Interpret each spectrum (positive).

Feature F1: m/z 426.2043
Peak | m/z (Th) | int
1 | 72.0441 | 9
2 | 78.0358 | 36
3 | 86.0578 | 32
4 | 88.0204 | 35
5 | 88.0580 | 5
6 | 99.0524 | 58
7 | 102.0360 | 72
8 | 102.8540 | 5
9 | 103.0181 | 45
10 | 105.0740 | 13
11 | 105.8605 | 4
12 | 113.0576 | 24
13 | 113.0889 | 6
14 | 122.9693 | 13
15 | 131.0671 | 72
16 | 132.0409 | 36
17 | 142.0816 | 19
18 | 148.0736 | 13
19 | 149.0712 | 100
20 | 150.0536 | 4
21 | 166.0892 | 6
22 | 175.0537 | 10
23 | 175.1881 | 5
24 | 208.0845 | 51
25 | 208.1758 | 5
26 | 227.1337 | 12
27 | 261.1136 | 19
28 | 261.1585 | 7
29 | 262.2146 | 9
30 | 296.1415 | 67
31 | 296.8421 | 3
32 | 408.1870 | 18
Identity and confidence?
Neutral losses: H2O to 408.1870. By mass alone: 86.0578 C4H8NO+, 72.0441 C3H6NO+. tR 16.6 min.

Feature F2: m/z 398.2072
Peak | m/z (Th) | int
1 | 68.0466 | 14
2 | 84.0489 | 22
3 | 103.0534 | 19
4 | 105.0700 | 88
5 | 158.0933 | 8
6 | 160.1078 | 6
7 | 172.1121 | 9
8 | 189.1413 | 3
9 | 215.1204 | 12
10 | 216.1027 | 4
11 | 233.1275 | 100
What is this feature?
Best ion formula, uncertain: C22H28N3O4+. tR 16.3 min.
Peak formulas, by exact mass: 103.0534 C8H7+; 105.0700 C8H9+; 160.1078 C6H14N3O2+; 172.1121 C12H14N+; 233.1275 C13H17N2O2+

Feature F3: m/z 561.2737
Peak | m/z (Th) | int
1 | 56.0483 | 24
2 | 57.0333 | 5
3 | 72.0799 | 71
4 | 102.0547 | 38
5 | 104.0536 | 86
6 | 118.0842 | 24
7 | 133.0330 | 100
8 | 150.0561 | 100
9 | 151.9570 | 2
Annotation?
By mass alone: 118.0842 C5H12NO2+, 102.0547 C4H8NO2+, 72.0799 C4H10N+, 56.0483 C3H6N+. tR 17.2 min.

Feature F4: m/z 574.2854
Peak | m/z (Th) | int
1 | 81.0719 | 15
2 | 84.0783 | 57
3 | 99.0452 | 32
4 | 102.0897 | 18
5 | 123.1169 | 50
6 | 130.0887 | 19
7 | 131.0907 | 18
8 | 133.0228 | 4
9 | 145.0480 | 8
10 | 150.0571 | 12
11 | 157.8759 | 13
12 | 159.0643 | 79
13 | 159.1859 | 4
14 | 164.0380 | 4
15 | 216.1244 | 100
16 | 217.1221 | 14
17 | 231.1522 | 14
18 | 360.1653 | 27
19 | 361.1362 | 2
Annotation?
Best ion formula, uncertain: C27H44NO12+. tR 17.2 min.
Peak formulas, by exact mass: 84.0783 C5H10N+; 99.0452 C5H7O2+; 102.0897 C5H12NO+; 123.1169 C9H15+; 145.0480 C6H9O4+; 159.0643 C7H11O4+; 217.1221 C14H17O2+; 360.1653 C16H26NO8+

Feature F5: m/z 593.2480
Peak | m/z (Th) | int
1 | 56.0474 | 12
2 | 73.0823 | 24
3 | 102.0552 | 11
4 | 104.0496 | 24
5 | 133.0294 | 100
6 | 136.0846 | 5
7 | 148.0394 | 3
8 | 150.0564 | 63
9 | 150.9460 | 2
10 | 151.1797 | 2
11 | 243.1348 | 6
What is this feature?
By mass alone: 102.0552 C4H8NO2+, 56.0474 C3H6N+. tR 17.1 min.

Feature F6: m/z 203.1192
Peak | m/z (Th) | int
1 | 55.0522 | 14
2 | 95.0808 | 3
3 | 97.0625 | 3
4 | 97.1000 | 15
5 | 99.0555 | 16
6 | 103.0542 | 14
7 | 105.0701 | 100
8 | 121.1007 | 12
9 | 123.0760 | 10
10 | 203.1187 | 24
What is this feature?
Best ion formula, uncertain: C12H15N2O+. tR 16.2 min.
Peak formulas, by exact mass: 55.0522 C4H7+; 99.0555 C4H7N2O+; 103.0542 C8H7+; 105.0701 C8H9+; 121.1007 C9H13+; 203.1187 C12H15N2O+ (precursor)
Ranked candidates for C12H14N2O [M+H]+: 3-cyano-N-(1-phenylethyl)propanamide, CC(NC(=O)CCC#N)c1ccccc1 0.11; other 0.89

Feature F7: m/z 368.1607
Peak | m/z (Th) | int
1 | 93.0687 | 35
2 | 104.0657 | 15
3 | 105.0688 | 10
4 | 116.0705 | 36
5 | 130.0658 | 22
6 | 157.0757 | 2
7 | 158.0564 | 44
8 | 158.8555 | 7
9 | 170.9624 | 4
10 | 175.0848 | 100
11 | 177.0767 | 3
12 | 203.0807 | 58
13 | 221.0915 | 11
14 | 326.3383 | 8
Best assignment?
Likely formula C20H21N3O4 ([M+H]+, ion C20H22N3O4+). tR 17.2 min.
Peak formulas, by exact mass: 93.0687 C7H9+; 105.0688 C8H9+; 116.0705 C5H10NO2+; 130.0658 C9H8N+; 175.0848 C10H11N2O+; 203.0807 C11H11N2O2+; 221.0915 C11H13N2O3+

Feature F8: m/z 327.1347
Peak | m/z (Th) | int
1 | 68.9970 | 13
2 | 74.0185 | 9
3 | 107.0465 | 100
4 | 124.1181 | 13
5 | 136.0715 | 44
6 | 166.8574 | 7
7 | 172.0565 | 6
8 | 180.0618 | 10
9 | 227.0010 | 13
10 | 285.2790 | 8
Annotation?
Best ion formula, uncertain: C18H19N2O4+. tR 16.4 min.

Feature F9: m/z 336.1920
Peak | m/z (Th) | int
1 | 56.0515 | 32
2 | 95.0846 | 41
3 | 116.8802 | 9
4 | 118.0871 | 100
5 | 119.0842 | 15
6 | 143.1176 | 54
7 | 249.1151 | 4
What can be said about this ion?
Likely formula C17H25N3O4 ([M+H]+, ion C17H26N3O4+). This scan alone may not settle the call. tR 16.5 min.
Peak formulas, by exact mass: 95.0846 C7H11+; 118.0871 C5H12NO2+; 119.0842 C9H11+; 143.1176 C7H15N2O+
Ranked candidates for C17H25N3O4 [M+H]+: Val-Ala-Phe, CC(NC(=O)C(N)C(C)C)C(=O)NC(Cc1ccccc1)C(=O)O 0.09; Ala-Val-Phe, CC(N)C(=O)NC(C(=O)NC(Cc1ccccc1)C(=O)O)C(C)C 0.03; other 0.88

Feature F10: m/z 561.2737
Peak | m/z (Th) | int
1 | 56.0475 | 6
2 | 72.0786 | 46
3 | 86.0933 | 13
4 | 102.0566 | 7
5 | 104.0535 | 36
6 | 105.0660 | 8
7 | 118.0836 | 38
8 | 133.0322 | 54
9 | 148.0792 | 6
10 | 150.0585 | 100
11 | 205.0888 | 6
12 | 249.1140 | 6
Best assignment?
By mass alone: 118.0836 C5H12NO2+, 72.0786 C4H10N+, 56.0475 C3H6N+. tR 17.0 min.

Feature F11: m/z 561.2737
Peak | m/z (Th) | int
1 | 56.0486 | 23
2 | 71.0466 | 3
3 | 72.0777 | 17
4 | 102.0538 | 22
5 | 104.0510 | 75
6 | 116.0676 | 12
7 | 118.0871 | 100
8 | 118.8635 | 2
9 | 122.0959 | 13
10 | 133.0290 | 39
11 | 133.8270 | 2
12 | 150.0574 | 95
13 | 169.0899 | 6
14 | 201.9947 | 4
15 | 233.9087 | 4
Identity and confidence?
By mass alone: 118.0871 C5H12NO2+, 102.0538 C4H8NO2+, 56.0486 C3H6N+. tR 17.0 min.

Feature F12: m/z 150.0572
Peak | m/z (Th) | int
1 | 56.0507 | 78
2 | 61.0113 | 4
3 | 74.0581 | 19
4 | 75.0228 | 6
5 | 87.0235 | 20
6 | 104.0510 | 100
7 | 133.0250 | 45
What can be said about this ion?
Neutral losses: CH2O2 to 104.0510. By mass alone: 74.0581 C3H8NO+, 56.0507 C3H6N+. tR 17.2 min.

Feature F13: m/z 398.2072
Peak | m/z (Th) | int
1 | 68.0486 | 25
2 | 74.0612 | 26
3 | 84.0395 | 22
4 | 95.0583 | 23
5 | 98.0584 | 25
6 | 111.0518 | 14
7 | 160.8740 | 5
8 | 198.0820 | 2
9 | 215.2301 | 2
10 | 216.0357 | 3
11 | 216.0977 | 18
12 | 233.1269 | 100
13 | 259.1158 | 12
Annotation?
Best ion formula, uncertain: C22H28N3O4+. This scan alone may not settle the call. tR 16.3 min.
Peak formulas, by exact mass: 68.0486 C4H6N+; 74.0612 C3H8NO+; 95.0583 C5H7N2+; 98.0584 C5H8NO+; 216.0977 C8H14N3O4+; 233.1269 C13H17N2O2+

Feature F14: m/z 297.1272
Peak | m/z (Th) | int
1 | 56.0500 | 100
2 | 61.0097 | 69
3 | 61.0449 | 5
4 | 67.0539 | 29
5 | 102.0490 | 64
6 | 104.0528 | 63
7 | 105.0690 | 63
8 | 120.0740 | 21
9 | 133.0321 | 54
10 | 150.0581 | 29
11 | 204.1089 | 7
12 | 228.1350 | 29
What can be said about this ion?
Likely formula C14H20N2O3S ([M+H]+, ion C14H21N2O3S+). Likely class: Carboxylic acids and derivatives. tR 16.9 min.
Peak formulas, by exact mass: 56.0500 C3H6N+; 61.0097 C2H5S+; 67.0539 C5H7+; 104.0528 C4H10NS+; 105.0690 C8H9+; 133.0321 C5H9O2S+; 150.0581 C5H12NO2S+
Ranked candidates for C14H20N2O3S [M+H]+: phenethylcarbamoylmethionine, CSCCC(NC(=O)NCCc1ccccc1)C(=O)O 0.06; CSCCC(NC(=O)NC(C)c1ccccc1)C(=O)O 0.04; H-Met-Phe-OH, CSCCC(N)C(=O)NC(Cc1ccccc1)C(=O)O 0.04; other 0.86

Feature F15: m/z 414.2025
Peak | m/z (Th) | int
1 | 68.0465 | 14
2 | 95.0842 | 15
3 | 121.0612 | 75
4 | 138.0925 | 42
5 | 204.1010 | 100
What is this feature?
Likely formula C22H27N3O5 ([M+H]+, ion C22H28N3O5+). tR 17.3 min.
Peak formulas, by exact mass: 95.0842 C7H11+; 121.0612 C3H9N2O3+; 204.1010 C12H14NO2+
Ranked candidates for C22H27N3O5 [M+H]+: COc1ccccc1CNC(=O)CC(C)=NNC(=O)Cc1ccc(OC)c(OC)c1 0.37; other 0.63

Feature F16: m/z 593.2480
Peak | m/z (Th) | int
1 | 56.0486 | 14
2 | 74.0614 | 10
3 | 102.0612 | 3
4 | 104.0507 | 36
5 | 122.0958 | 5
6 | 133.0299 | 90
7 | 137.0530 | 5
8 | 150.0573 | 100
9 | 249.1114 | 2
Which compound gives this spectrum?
By mass alone: 74.0614 C3H8NO+, 56.0486 C3H6N+. tR 17.3 min.

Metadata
Organism or sample type: Streptomyces sp.
Instrument: 6530A Q-TOF LC/MS
Strain: KL118A
Latitude and longitude as deposited: 18.06 N, 89.48 W
Title: Mexican Actinobacterial Isolates
Tags: Streptomyces, Nocardia, Natural products
